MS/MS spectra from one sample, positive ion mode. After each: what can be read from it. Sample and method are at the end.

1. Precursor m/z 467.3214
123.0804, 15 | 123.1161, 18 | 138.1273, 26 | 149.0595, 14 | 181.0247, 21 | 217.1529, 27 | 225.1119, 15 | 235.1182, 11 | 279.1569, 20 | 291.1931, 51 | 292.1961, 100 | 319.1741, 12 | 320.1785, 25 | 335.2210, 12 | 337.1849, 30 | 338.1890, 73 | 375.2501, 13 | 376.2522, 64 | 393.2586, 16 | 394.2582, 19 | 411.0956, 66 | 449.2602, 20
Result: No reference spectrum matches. No confident formula. Small ions: 138.1273 C9H16N+, 123.1161 C9H15+, 123.0804 C8H11O+. Eluted at 644 s.

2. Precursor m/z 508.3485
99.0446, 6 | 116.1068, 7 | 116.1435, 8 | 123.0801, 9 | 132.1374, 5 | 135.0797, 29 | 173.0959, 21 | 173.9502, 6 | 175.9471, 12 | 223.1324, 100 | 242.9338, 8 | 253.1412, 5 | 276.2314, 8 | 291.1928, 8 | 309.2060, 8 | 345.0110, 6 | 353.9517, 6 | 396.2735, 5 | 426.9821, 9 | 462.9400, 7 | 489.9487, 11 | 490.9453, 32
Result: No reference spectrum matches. No confident formula. Small ions: 132.1374 C7H18NO+, 123.0801 C8H11O+, 116.1435 C7H18N+, 116.1068 C6H14NO+, 99.0446 C5H7O2+. Eluted at 654 s.

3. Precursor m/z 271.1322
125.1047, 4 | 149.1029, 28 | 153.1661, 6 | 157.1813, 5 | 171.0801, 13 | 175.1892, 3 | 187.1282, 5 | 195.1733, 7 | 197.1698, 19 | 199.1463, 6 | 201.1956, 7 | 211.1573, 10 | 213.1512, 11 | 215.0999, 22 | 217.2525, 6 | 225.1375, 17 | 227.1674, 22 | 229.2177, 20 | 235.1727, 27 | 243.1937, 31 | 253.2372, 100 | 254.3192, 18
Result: Composition C17H19O3+; not identified further. This scan alone may not settle the call. Some main peaks are unassigned, so the spectrum may be mixed. Eluted at 656 s.

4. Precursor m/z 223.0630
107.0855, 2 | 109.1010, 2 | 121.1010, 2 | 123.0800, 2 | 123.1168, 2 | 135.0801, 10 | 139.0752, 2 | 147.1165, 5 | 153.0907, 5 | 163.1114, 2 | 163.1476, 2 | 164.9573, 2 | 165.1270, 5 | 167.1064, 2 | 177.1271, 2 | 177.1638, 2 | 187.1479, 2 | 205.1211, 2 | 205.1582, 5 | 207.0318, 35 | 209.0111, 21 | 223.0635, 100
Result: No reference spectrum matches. No confident formula. Small ions: 135.0801 C9H11O+, 107.0855 C8H11+. Eluted at 661 s.

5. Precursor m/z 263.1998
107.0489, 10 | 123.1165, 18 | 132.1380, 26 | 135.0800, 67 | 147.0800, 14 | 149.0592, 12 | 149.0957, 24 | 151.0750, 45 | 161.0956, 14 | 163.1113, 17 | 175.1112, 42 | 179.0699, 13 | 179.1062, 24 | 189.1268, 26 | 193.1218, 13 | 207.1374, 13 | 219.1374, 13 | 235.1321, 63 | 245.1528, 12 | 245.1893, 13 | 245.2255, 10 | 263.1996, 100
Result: Tentative composition C17H27O2+. Eluted at 664 s.
Fragment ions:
  107.0489 C7H7O+
  123.1165 C9H15+
  135.0800 C9H11O+
  147.0800 C10H11O+
  149.0592 C9H9O2+
  149.0957 C10H13O+
  151.0750 C9H11O2+
  161.0956 C11H13O+
  163.1113 C11H15O+
  175.1112 C12H15O+ (loss of C5H12O)
  179.1062 C11H15O2+ (loss of C6H12)
  189.1268 C13H17O+ (loss of C4H10O)
  193.1218 C12H17O2+ (loss of C5H10)
  207.1374 C13H19O2+ (loss of C4H8)
  219.1374 C14H19O2+ (loss of C3H8)
  245.1893 C17H25O+ (loss of H2O)
  263.1996 C17H27O2+ precursor

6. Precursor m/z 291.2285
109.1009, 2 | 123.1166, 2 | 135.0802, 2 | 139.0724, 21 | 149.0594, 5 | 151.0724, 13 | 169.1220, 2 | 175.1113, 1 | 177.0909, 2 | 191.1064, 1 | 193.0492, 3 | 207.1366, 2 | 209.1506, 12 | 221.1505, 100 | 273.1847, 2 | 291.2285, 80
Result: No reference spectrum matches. Candidate ion formulas, none certain: C17H32NaO2+, score 0.11. Eluted at 666 s.

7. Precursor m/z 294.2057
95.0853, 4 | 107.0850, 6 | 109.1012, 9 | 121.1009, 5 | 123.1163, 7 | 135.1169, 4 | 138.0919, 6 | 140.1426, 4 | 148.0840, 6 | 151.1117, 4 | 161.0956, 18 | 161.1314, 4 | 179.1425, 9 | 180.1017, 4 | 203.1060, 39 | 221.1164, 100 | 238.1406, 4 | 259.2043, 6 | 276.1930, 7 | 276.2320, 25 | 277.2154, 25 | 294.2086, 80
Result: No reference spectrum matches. Candidate ion formulas, none certain: C17H28NO3+, score 0.76. Assuming C17H28NO3+: assigned ions: 221.1164 C13H17O3+, 179.1425 C12H19O+, 161.1314 C12H17+, 161.0956 C11H13O+, 151.1117 C10H15O+, 140.1426 C9H18N+, 138.0919 C8H12NO+, 123.1163 C9H15+, 121.1009 C9H13+, 109.1012 C8H13+, 107.0850 C8H11+, 95.0853 C7H11+. Eluted at 675 s.

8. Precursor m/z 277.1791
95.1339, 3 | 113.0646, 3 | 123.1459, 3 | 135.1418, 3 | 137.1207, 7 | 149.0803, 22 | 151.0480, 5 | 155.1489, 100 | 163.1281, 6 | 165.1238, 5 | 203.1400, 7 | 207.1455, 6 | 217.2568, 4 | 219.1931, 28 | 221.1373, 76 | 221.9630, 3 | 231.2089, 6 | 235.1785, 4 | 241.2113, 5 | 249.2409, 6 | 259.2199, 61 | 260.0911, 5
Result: Tentative composition C17H25O3+. This scan alone may not settle the call. Some main peaks are unassigned, so the spectrum may be mixed. Eluted at 681 s.

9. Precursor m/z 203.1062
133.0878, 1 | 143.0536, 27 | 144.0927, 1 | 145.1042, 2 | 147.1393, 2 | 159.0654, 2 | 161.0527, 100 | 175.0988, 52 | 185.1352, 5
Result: Composition C13H15O2+; not identified further. This scan alone may not settle the call. Some main peaks are unassigned, so the spectrum may be mixed. Eluted at 687 s.

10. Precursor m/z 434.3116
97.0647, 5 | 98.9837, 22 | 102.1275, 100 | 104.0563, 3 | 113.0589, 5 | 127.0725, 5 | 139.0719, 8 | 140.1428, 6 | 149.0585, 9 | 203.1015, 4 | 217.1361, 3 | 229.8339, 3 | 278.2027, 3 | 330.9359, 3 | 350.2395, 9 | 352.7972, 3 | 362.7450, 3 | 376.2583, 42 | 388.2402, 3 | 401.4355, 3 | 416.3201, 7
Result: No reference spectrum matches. No confident formula. Small ions: 140.1428 C9H18N+, 102.1275 C6H16N+. Eluted at 688 s.

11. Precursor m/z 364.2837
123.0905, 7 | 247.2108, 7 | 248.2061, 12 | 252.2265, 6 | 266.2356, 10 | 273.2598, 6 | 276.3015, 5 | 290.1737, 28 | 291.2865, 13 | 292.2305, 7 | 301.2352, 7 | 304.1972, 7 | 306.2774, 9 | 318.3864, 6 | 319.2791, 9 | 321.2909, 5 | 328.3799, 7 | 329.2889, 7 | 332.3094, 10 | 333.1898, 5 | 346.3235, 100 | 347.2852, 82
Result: Tentative composition C22H38NO3+. Some main peaks are unassigned, so the spectrum may be mixed. Eluted at 690 s.

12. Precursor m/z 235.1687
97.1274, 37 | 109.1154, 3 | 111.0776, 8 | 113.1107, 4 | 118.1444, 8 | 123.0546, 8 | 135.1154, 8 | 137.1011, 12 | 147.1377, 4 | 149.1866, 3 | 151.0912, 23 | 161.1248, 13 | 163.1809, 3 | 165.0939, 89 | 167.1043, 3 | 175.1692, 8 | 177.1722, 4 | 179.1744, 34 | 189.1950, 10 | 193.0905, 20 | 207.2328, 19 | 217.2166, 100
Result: Tentative composition C15H23O2+. This scan alone may not settle the call. Some main peaks are unassigned, so the spectrum may be mixed. Eluted at 700 s.

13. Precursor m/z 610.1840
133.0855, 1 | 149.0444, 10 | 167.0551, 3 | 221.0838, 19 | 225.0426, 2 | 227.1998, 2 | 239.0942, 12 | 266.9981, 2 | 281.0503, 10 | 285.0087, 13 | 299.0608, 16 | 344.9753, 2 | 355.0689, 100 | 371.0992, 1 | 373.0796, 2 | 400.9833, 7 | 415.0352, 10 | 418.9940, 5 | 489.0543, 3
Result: Likely siloxane background ion. Eluted at 704 s.

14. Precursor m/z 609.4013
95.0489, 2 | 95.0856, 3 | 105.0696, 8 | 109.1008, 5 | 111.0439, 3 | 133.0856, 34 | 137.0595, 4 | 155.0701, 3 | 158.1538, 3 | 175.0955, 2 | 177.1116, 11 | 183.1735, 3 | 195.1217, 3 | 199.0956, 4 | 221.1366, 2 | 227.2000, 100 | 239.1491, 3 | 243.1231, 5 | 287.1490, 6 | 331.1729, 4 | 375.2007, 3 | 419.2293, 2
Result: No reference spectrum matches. No confident formula. Small ions: 133.0856 C6H13O3+, 105.0696 C8H9+. Often a marker: 133.0856 (polyethylene glycol unit); isomers are possible. Eluted at 708 s.

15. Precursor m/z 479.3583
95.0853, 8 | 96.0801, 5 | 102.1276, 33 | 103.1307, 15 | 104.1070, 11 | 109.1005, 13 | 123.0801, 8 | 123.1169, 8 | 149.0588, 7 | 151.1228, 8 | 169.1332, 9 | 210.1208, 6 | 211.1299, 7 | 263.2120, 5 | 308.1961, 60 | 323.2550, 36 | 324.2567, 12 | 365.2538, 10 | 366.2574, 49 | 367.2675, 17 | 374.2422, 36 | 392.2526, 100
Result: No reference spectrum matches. No confident formula. Small ions: 169.1332 C9H17N2O+, 151.1228 C9H15N2+, 123.1169 C9H15+, 123.0801 C8H11O+, 109.1005 C8H13+, 104.1070 C5H14NO+, 102.1276 C6H16N+, 96.0801 C6H10N+, 95.0853 C7H11+. Eluted at 710 s.

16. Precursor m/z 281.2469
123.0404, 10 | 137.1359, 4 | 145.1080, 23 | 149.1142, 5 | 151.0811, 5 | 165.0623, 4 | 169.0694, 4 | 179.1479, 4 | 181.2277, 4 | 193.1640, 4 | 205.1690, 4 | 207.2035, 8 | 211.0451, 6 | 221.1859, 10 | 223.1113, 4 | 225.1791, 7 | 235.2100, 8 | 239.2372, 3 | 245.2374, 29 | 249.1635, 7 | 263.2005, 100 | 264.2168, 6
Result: Tentative composition C18H33O2+. This scan alone may not settle the call. Some main peaks are unassigned, so the spectrum may be mixed. Eluted at 717 s.

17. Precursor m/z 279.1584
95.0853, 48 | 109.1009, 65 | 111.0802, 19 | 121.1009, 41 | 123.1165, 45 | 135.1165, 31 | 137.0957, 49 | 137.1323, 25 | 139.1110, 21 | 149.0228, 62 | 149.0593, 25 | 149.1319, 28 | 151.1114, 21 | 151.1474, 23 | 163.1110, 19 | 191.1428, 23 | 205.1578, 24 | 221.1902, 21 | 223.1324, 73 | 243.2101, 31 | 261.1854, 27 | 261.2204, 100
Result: Likely formula C16H22O4 ([M+H]+, ion C16H23O4+). Class: Benzene and substituted derivatives. Eluted at 717 s.
Fragment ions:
  95.0853 C7H11+
  109.1009 C8H13+
  111.0802 C7H11O+
  121.1009 C9H13+
  123.1165 C9H15+
  135.1165 C10H15+
  137.0957 C9H13O+
  137.1323 C10H17+
  139.1110 C9H15O+
  149.0228 C8H5O3+
  149.0593 C9H9O2+
  149.1319 C11H17+
  151.1114 C10H15O+
  151.1474 C11H19+
  163.1110 C11H15O+
  191.1428 C13H19O+ (loss of C3H4O3)
  205.1578 C14H21O+ (loss of C2H2O3)
  223.1324 C13H19O3+ (loss of C3H4O)
Ranked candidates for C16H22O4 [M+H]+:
  Dibutyl phthalate, CCCCOC(=O)c1ccccc1C(=O)OCCCC 0.19
  Diisobutyl phthalate, CC(C)COC(=O)c1ccccc1C(=O)OCC(C)C 0.12
  none of these 0.69

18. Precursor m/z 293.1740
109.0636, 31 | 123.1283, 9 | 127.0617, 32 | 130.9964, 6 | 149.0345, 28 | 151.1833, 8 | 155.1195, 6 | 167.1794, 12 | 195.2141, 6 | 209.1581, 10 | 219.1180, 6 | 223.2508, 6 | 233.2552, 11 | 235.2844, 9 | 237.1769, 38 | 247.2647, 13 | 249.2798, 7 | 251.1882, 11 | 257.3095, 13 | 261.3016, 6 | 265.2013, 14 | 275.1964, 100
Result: Composition C17H25O4+; not identified further. This scan alone may not settle the call. Some main peaks are unassigned, so the spectrum may be mixed. Eluted at 728 s.

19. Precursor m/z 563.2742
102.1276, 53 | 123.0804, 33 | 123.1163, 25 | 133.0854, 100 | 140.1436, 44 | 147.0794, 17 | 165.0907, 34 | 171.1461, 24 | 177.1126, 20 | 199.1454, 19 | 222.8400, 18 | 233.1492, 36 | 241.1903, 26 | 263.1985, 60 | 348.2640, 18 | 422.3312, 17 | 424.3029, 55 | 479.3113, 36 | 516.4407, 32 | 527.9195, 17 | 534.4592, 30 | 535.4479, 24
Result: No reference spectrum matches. No confident formula. Small ions: 140.1436 C9H18N+, 123.1163 C9H15+, 123.0804 C8H11O+, 102.1276 C6H16N+. Eluted at 732 s.

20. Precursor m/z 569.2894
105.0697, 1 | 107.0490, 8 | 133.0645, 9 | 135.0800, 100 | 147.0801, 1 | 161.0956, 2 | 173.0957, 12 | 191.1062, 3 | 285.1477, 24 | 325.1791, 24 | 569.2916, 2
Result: [M+H]+ of C36H40O6; a weak lead is CC(C)(c1ccc(O)cc1)c1ccc(OCC(O)COc2ccc(C(C)(C)c3ccc(OCC4CO4)cc3)cc2)cc1 or something close to it. Class: Benzene and substituted derivatives. Eluted at 745 s.
Fragment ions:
  107.0490 C7H7O+
  133.0645 C9H9O+
  135.0800 C9H11O+
  173.0957 C12H13O+
  285.1477 C18H21O3+
  325.1791 C21H25O3+
  569.2916 C36H41O6+ precursor
Ranked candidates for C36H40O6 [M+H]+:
  CC1(C)c2ccc(cc2)OCC(O)COc2ccc(cc2)C(C)(C)c2ccc(cc2)OCC(O)COc2ccc1cc2 0.30
  CC(C)(c1ccc(O)cc1)c1ccc(OCC(O)COc2ccc(C(C)(C)c3ccc(OCC4CO4)cc3)cc2)cc1 0.25
  none of these 0.45

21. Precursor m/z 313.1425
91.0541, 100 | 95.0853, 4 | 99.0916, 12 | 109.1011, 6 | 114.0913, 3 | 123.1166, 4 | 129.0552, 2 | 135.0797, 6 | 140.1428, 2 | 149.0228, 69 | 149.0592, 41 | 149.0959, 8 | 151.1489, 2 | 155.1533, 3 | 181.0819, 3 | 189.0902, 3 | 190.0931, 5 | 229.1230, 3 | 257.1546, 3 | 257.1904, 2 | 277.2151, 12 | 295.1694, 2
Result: [M+H]+ of C19H20O4; a weak lead is Benzyl butyl phthalate, CCCCOC(=O)c1ccccc1C(=O)OCc1ccccc1 or something close to it. Class: Benzene and substituted derivatives. Eluted at 760 s.
Fragment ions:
  91.0541 C7H7+
  95.0853 C7H11+
  109.1011 C8H13+
  123.1166 C9H15+
  135.0797 C9H11O+
  149.0228 C8H5O3+
  149.0592 C9H9O2+
  149.0959 C10H13O+
Ranked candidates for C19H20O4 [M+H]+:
  Benzyl butyl phthalate, CCCCOC(=O)c1ccccc1C(=O)OCc1ccccc1 0.44
  none of these 0.56

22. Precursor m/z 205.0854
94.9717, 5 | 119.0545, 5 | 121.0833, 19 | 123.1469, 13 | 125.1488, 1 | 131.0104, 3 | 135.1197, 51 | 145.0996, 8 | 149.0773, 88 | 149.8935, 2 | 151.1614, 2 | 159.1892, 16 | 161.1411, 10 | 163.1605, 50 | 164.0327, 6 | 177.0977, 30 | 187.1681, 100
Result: Tentative composition C12H13O3+. This scan alone may not settle the call. Some main peaks are unassigned, so the spectrum may be mixed. Eluted at 771 s.

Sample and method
Sample origin: Homo sapiens
Instrument: LTQ Orbitrap Velos
Preparation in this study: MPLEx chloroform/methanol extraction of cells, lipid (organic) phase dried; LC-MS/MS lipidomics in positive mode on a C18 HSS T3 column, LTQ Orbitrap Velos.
Time: 24 h
Material: primary lung fibroblasts
Treatment: mock infection (control)
Method: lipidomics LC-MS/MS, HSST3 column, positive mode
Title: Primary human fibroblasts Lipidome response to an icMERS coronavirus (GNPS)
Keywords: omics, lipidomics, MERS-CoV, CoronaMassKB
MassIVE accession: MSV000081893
